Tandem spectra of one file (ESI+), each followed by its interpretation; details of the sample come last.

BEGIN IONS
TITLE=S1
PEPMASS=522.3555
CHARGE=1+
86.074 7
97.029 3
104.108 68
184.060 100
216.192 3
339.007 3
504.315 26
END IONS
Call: Ion formula probably C26H53NO7P+. tR 2189 s.
Peaks: 184.060 C8H10NO4+

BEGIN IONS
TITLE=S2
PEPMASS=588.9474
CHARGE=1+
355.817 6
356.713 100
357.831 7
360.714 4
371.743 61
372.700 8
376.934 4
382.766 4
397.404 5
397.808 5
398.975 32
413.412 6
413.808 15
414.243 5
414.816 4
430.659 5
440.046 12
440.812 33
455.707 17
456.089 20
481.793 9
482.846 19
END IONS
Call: Reads as inorganic or metal-containing ion. tR 2189 s.

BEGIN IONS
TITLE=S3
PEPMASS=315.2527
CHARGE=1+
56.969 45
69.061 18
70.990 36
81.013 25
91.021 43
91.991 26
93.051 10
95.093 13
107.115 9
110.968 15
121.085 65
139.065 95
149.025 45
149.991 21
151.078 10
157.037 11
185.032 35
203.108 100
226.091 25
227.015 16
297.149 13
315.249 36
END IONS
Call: The ion is C18H35O4+. A better scan would help confirm this. Much of the strong signal is not assigned to this ion. tR 2189 s.

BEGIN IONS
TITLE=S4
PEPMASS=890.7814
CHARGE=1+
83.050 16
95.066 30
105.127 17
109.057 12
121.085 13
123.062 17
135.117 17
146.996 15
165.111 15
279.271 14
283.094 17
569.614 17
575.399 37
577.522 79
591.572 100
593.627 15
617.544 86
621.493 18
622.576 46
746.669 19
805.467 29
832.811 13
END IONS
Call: No confident match or formula. tR 2189 s.

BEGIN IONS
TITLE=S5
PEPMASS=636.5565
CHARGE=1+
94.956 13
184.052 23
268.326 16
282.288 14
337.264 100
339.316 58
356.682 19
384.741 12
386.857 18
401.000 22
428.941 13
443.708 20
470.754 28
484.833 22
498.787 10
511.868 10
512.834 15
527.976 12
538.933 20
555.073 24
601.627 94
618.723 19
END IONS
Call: Ion formula probably C39H74NO5+. Much of the strong signal is not assigned to this ion. tR 2188 s.

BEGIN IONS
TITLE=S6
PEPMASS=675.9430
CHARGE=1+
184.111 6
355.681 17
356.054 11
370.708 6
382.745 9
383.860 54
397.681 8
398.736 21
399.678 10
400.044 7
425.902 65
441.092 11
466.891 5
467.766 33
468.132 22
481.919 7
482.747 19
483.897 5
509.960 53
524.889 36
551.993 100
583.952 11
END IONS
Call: Reads as inorganic or metal-containing ion. tR 2191 s.

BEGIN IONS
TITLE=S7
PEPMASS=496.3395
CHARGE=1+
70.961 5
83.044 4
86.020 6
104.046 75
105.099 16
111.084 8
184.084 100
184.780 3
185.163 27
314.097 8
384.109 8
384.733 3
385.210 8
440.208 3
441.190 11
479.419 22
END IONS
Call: Ion formula probably C24H51NO7P+. A better scan would help confirm this. Much of the strong signal is not assigned to this ion. tR 2191 s.

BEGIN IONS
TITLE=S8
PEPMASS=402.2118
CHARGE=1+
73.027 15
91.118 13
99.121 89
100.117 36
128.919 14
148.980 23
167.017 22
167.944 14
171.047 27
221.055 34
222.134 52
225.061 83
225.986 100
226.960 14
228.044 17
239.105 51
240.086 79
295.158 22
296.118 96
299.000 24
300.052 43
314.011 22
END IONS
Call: Reads as siloxane background ion. A better scan would help confirm this. tR 2191 s.

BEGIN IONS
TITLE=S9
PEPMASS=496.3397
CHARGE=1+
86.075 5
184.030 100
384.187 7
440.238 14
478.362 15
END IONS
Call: The ion is C24H51NO7P+. A better scan would help confirm this. tR 2189 s.

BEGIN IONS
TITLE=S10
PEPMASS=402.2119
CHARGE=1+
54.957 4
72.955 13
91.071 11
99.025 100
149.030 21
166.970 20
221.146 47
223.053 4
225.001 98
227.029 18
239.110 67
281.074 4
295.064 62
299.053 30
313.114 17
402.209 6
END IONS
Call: Reads as siloxane background ion. A better scan would help confirm this. tR 2189 s.

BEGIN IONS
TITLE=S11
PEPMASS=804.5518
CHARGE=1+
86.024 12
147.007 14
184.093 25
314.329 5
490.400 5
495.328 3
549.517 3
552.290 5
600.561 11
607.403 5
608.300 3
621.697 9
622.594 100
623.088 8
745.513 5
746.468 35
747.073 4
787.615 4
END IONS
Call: The ion is C44H80NNaO8P+. A better scan would help confirm this. tR 2188 s.

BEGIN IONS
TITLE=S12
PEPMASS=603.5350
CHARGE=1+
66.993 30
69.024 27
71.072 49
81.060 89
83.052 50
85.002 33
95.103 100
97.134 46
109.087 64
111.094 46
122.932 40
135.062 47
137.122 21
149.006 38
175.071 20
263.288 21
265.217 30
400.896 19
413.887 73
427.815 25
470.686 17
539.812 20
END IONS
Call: Ion formula probably C39H71O4+. A better scan would help confirm this. tR 2189 s.

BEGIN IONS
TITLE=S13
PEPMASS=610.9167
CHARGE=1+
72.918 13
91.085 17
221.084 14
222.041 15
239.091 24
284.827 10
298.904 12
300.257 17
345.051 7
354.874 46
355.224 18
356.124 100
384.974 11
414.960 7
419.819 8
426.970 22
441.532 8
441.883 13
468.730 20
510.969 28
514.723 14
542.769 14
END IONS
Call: Reads as inorganic or metal-containing ion. tR 2190 s.

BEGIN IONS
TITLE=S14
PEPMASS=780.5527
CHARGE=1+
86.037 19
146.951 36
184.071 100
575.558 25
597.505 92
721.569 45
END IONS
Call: The ion is C44H79NO8P+. tR 2190 s.

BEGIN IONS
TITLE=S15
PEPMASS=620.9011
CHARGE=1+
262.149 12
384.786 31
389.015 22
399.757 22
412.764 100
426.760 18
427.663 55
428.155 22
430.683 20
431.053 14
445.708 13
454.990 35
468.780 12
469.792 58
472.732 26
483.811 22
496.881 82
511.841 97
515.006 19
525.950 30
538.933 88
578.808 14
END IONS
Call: Reads as inorganic or metal-containing ion. tR 2189 s.

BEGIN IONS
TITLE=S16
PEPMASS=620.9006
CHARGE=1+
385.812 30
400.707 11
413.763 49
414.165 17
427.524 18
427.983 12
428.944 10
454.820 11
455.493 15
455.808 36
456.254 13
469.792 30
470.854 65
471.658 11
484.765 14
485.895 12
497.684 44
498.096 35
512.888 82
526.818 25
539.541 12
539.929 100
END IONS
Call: Reads as inorganic or metal-containing ion. tR 2191 s.

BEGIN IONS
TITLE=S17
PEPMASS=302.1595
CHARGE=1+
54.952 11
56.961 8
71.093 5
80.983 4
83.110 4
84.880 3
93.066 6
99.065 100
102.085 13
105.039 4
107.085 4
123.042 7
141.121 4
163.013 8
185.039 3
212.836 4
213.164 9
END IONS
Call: The ion is C14H24NO6+. A better scan would help confirm this. tR 2188 s.

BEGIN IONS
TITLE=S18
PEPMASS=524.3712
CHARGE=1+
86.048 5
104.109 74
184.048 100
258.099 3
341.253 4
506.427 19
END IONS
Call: Ion formula probably C26H55NO7P+. A better scan would help confirm this. tR 2189 s.

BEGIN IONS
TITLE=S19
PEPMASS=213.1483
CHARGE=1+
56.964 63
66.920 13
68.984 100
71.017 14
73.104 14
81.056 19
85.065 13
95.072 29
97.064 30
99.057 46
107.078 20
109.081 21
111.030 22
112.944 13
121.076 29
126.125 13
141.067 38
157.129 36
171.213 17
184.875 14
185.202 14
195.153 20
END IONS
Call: No annotation. tR 2188 s.

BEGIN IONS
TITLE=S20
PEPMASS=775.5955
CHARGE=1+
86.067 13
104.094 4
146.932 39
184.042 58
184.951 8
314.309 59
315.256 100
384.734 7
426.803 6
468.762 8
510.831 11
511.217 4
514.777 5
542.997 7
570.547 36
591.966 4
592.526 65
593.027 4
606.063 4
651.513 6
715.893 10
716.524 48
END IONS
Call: Likely the lipid PC 34:2 (C42H80NO8P, [M+NH4]+). tR 2190 s.
Peaks: 592.526 C37H70NO4+ loss of C5H14NO4P

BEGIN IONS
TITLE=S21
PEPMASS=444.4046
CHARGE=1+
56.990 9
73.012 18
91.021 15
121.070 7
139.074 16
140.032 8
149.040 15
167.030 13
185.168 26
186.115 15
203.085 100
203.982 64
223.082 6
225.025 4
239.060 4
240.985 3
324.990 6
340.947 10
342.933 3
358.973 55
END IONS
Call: Ion formula probably C26H54NO4+. Much of the strong signal is not assigned to this ion. tR 2189 s.

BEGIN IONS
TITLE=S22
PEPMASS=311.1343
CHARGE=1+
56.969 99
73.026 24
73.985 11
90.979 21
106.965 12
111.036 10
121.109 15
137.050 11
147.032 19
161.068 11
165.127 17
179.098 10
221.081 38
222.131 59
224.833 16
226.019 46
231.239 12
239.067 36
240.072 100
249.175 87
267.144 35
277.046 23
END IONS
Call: Reads as siloxane background ion. A better scan would help confirm this. tR 2190 s.

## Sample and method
Sample origin: Homo sapiens
MS platform: Orbitrap Eclipse
This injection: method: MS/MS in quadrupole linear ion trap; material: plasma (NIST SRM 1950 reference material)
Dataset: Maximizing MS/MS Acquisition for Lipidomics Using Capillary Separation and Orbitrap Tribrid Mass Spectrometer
Tags: lipidomics, nanoLC, tribrid instrument
MassIVE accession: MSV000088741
